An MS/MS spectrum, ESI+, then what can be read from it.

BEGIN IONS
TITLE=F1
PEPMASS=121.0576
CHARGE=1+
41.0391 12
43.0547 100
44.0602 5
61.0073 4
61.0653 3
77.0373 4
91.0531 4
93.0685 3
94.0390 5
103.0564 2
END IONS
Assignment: Small ions: 43.0547 C3H7+. Formula: undetermined. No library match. It comes off at 7.3 min.

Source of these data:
Source: Fraxinus excelsior
Acquired on: 6520 Q-TOF LC/MS (Agilent)
Study design: Untargeted leaf metabolomics of ash (Fraxinus excelsior) trees with low or high susceptibility to ash dieback caused by Hymenoscyphus fraxineus. Five tolerant and five susceptible genotypes were each sampled in triplicate to find discriminating features such as iridoid glycosides.
Genotype: tree genotype J
Material: leaf
Extract: 80% methanol
Health: high susceptibility to ash dieback
Title: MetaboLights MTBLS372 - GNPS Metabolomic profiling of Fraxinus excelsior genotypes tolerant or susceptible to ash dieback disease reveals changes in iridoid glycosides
Keywords: Fraxinus excelsior
